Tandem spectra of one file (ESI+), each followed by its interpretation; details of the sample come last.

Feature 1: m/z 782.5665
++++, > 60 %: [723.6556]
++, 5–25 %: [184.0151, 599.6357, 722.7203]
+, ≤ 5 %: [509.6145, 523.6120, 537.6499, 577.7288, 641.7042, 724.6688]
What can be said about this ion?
Best ion formula, uncertain: C44H81NO8P+. A better scan would help confirm this. Much of the strong signal is not assigned to this ion. It comes off at 84.5 min.

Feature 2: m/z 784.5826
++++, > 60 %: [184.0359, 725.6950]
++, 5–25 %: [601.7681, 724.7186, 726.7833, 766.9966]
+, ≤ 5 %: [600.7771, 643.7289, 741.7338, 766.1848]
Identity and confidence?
Likely formula C44H82NO8P ([M+H]+, ion C44H83NO8P+). It comes off at 84.6 min.

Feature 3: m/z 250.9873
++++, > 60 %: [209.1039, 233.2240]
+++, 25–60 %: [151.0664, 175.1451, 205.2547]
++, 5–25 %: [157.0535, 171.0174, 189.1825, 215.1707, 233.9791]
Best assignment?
Likely inorganic or metal-containing ion. A better scan would help confirm this. It comes off at 84.7 min.

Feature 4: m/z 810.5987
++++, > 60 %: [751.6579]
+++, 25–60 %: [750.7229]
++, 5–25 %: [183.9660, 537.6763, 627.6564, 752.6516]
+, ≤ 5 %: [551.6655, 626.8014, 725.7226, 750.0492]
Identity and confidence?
Best ion formula, uncertain: C46H85NO8P+. Much of the strong signal is not assigned to this ion. It comes off at 84.7 min.

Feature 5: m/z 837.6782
++++, > 60 %: [654.6150]
+++, 25–60 %: [778.6078 [C44H86NNaO6P+]]
++, 5–25 %: [146.9818 [C2H5NaO4P+]]
+, ≤ 5 %: [184.0732, 614.6210, 632.6365, 653.5899, 837.6832 [precursor]]
What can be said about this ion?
Probably SM 42:1;O2, C47H95N2O6P, as [M+Na]+. It comes off at 84.7 min.

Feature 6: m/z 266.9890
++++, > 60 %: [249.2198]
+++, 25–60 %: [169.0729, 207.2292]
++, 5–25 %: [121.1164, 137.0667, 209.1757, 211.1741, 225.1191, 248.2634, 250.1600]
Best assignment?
Likely inorganic or metal-containing ion. A better scan would help confirm this. It comes off at 84.8 min.

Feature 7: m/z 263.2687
++++, > 60 %: [132.1382 [C7H18NO+]]
+++, 25–60 %: [222.9765]
++, 5–25 %: [205.0062, 220.9749]
+, ≤ 5 %: [138.0000, 146.1538, 149.1315, 179.0267, 204.9718, 245.2272]
Annotation?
Best ion formula, uncertain: C14H35N2O2+. It comes off at 85.0 min.

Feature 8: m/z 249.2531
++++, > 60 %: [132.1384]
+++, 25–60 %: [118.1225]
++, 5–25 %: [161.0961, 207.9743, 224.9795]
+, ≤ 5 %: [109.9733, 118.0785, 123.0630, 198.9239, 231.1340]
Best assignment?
Fragments with one fitting formula: 132.1384 C7H18NO+, 118.1225 C6H16NO+. It comes off at 85.0 min.

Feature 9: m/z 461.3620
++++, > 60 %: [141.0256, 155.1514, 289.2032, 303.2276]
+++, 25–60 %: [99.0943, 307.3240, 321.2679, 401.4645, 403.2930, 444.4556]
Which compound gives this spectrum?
Best ion formula, uncertain: C29H49O4+. A better scan would help confirm this. Much of the strong signal is not assigned to this ion. It comes off at 85.2 min.

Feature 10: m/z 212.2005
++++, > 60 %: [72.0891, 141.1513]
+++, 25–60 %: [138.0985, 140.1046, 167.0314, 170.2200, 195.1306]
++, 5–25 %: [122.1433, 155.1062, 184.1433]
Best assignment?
Best ion formula, uncertain: C13H26NO+. Much of the strong signal is not assigned to this ion. It comes off at 85.3 min.

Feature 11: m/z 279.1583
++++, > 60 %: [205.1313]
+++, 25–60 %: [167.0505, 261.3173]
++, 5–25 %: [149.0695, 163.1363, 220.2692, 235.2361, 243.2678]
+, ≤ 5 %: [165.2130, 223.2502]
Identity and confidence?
Ion formula C16H23O4+; adduct and structure open. A better scan would help confirm this. Much of the strong signal is not assigned to this ion. It comes off at 85.3 min.

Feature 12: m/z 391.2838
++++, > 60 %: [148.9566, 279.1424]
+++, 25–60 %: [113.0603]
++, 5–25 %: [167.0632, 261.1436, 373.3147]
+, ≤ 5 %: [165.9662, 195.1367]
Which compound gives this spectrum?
Best ion formula, uncertain: C24H39O4+. Much of the strong signal is not assigned to this ion. It comes off at 85.4 min.

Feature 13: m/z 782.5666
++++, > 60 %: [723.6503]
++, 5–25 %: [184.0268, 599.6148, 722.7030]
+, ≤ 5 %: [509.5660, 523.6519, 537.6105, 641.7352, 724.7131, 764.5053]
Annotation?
Best ion formula, uncertain: C44H81NO8P+. Much of the strong signal is not assigned to this ion. It comes off at 85.6 min.

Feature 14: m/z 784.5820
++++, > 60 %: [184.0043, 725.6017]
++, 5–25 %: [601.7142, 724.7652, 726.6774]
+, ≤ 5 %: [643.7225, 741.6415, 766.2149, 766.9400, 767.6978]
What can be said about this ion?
Best ion formula, uncertain: C44H83NO8P+. Much of the strong signal is not assigned to this ion. It comes off at 85.6 min.

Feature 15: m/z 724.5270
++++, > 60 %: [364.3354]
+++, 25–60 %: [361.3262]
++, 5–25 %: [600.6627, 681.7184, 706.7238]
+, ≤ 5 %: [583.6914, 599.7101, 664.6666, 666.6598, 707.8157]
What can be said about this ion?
Ion formula C41H75NO7P+; adduct and structure open. Class: Glycerophospholipids. A better scan would help confirm this. It comes off at 85.6 min.

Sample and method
Sample origin: Papio anubis
Mass spectrometer: LTQ Orbitrap Velos (Thermo Scientific)
Material: fetal cardiac tissue
Project: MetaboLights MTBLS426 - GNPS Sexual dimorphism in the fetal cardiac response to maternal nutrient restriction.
Tags: Papio anubis
Accession: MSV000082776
